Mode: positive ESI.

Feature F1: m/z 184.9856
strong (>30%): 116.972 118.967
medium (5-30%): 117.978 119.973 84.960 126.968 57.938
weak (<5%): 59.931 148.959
Likely inorganic or metal-containing ion. Estimated probability 0.80. Retention 11.5 min.

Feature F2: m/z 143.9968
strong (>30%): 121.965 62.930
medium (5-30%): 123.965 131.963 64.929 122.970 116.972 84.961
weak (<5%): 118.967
Likely inorganic or metal-containing ion. Estimated probability 0.80. Retention 11.6 min.

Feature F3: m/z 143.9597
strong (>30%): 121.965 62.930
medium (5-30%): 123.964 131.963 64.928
Likely inorganic or metal-containing ion. Estimated probability 0.80. Retention 11.7 min.

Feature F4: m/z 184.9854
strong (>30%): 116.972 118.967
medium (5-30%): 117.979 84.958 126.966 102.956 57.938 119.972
Likely inorganic or metal-containing ion. Estimated probability 0.80. Retention 11.7 min.

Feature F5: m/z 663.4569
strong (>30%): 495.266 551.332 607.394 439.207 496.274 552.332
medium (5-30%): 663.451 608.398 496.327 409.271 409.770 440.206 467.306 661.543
[M+H]+ of C42H63O4P, probably Tris(2,4-di-tert-butylphenyl)phosphate, CC(C)(C)c1ccc(OP(=O)(Oc2ccc(C(C)(C)C)cc2C(C)(C)C)Oc2ccc(C(C)(C)C)cc2C(C)(C)C)c(C(C)(C)C)c1. Retention 11.9 min.

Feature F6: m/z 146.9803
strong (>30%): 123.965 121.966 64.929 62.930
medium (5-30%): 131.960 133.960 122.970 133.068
Likely inorganic or metal-containing ion. Estimated probability 0.80. Retention 11.9 min.

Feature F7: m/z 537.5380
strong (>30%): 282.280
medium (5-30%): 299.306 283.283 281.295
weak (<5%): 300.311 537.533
[M+H]+ of C34H68N2O2; a weak lead is N-[2-(hexadecanoylamino)ethyl]hexadecanamide, CCCCCCCCCCCCCCCC(=O)NCCNC(=O)CCCCCCCCCCCCCCC or something close to it. Likely class: Fatty Acyls. Estimated probability 0.68. Retention 12.0 min.
Peak formulas, by exact mass: 281.295 C18H37N2+ | 282.280 C18H36NO+ | 299.306 C18H39N2O+ | 537.533 C34H69N2O2+ (precursor)
Structure candidates for C34H68N2O2 [M+H]+, most likely first: N-[2-(hexadecanoylamino)ethyl]hexadecanamide, CCCCCCCCCCCCCCCC(=O)NCCNC(=O)CCCCCCCCCCCCCCC: 68% | other: 32%

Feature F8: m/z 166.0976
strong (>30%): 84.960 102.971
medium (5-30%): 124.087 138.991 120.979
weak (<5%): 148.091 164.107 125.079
Ion formula probably C8H12N3O+. The call may need more than this one scan. Some main peaks are unassigned, so the spectrum may be mixed. Retention 12.2 min.

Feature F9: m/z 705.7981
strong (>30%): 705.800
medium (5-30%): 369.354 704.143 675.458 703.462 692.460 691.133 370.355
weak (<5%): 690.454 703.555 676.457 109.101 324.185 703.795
Low-mass fragments fit 109.101 C8H13+. No formula scored well. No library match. Retention 12.2 min.

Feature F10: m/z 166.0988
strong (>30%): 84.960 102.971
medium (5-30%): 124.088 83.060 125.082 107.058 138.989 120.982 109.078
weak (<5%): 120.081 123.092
Ion formula probably C8H12N3O+. Some main peaks are unassigned, so the spectrum may be mixed. Retention 12.3 min.

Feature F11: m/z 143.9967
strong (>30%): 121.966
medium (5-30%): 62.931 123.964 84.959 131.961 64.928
Likely inorganic or metal-containing ion. Estimated probability 0.80. Retention 13.0 min.

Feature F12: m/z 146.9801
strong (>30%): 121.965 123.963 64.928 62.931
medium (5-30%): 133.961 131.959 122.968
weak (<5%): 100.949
Likely inorganic or metal-containing ion. Estimated probability 0.80. Retention 13.0 min.

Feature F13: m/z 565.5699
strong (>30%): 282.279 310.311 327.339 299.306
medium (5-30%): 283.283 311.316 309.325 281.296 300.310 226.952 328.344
[M+H]+ of C36H72N2O2; a weak lead is N-[2-(hexadecanoylamino)ethyl]octadecanamide, CCCCCCCCCCCCCCCCCC(=O)NCCNC(=O)CCCCCCCCCCCCCCC or something close to it. Likely class: Fatty Acyls. Estimated probability 0.58. Retention 13.1 min.
Peak formulas, by exact mass: 281.296 C18H37N2+ | 282.279 C18H36NO+ | 299.306 C18H39N2O+ | 309.325 C20H41N2+ | 310.311 C20H40NO+
Structure candidates for C36H72N2O2 [M+H]+, most likely first: N-[2-(hexadecanoylamino)ethyl]octadecanamide, CCCCCCCCCCCCCCCCCC(=O)NCCNC(=O)CCCCCCCCCCCCCCC: 58% | other: 42%

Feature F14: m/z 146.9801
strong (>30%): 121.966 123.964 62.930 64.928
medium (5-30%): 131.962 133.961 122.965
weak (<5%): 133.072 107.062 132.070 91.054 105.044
Likely inorganic or metal-containing ion. Estimated probability 0.80. Retention 13.2 min.

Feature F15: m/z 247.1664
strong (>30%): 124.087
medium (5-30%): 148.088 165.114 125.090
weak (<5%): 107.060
Ion formula probably C12H19N6+. Estimated probability 0.74. Retention 13.2 min.
Peak formulas, by exact mass: 107.060 C6H7N2+ | 124.087 C6H10N3+ | 148.088 C8H10N3+

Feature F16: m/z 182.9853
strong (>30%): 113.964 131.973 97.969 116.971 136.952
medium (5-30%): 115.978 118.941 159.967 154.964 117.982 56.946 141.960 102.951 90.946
Likely inorganic or metal-containing ion. Estimated probability 0.80. Retention 13.4 min.

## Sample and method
Mass spectrometer: maXis
Sample metadata: method: C18 RP-UHPLC, positive, maXis Impact; run type: blank
Study: GFOP - Food - Plate7 cheese
